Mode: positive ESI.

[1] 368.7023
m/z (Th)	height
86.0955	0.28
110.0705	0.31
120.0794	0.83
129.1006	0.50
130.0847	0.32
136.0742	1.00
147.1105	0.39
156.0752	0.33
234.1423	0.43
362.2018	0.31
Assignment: By mass alone: 147.1105 C6H15N2O2+, 86.0955 C5H12N+. Possible markers: 86.0955 (leucine or isoleucine immonium). Formula: undetermined. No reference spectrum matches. It comes off at 2.6 min.

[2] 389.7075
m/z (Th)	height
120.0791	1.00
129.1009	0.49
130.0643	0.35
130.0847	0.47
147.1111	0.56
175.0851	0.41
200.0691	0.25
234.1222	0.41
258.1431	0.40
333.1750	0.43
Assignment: By mass alone: 130.0643 C9H8N+. Possible markers: 130.0643 (indole methylene). Formula: undetermined. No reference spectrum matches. It comes off at 2.7 min.

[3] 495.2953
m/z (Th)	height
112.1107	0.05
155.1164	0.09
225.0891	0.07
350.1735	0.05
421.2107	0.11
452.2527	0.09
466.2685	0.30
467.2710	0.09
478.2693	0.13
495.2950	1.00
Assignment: C28H39N4O4+; most likely C28H38N4O4 as [M+H]+. No structure assigned. Class: Macrolactams. It comes off at 2.7 min.
Ranked candidates for C28H38N4O4 [M+H]+: O=C1CC2NCCCNCCCCN(CCCN1)C(=O)CCc1ccc(O)c(c1)Oc1ccc2cc1 (in silico): 0.17 | something else: 0.83
Annotated peaks: 112.1107 C7H14N+ | 155.1164 C8H15N2O+ | 225.0891 C15H13O2+ | 350.1735 C22H24NO3+ (loss of C6H15N3O) | 421.2107 C25H29N2O4+ (loss of C3H10N2) | 452.2527 C26H34N3O4+ (loss of C2H5N) | 466.2685 C27H36N3O4+ (loss of CH3N) | 478.2693 C28H36N3O4+ (loss of NH3) | 495.2950 C28H39N4O4+ precursor

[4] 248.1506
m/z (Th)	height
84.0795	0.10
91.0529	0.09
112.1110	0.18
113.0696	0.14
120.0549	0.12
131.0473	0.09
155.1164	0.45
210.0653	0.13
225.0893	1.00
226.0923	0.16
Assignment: By mass alone: 112.1110 C7H14N+, 84.0795 C5H10N+. Formula: undetermined. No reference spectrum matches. It comes off at 2.8 min.

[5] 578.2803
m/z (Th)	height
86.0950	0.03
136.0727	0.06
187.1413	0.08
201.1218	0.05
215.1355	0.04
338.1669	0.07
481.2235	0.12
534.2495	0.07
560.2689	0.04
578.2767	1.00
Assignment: Neutral losses: H2O to 560.2689. By mass alone: 86.0950 C5H12N+. Possible markers: 86.0950 (leucine or isoleucine immonium). Formula: undetermined. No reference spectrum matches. It comes off at 3.0 min.

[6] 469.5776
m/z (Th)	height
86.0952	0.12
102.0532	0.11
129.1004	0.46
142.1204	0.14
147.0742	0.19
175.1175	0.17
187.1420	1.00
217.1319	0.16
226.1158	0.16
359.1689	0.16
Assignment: By mass alone: 147.0742 C5H11N2O3+, 102.0532 C4H8NO2+, 86.0952 C5H12N+. Formula: undetermined. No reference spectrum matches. It comes off at 3.0 min.

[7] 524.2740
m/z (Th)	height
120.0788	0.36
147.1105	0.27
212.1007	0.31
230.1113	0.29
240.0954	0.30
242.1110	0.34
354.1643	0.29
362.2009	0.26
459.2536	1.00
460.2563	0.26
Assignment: By mass alone: 147.1105 C6H15N2O2+. Formula: undetermined. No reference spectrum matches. It comes off at 3.1 min.

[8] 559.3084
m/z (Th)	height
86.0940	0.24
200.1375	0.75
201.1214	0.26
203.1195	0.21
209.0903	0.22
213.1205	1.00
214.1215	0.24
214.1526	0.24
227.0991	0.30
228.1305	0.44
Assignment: C24H43N6O9+; most likely C24H42N6O9 as [M+H]+. No structure assigned. A better scan would help confirm this. It comes off at 3.1 min.
Annotated peaks: 200.1375 C9H18N3O2+ | 201.1214 C9H17N2O3+ | 209.0903 C10H13N2O3+ | 213.1205 C10H17N2O3+ | 214.1526 C10H20N3O2+

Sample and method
Organism or sample type: Mus musculus
Instrument: maXis
Preparation in this study: Standard methanol extraction; Bruker maXis Impact, C18 reversed-phase UHPLC, positive-mode LC-MS/MS, 12 min gradient, 5 uL injection.
Study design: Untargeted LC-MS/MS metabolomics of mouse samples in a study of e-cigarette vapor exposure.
Extract: methanol
Method: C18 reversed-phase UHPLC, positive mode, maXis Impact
Data set: SEED - - E-cig
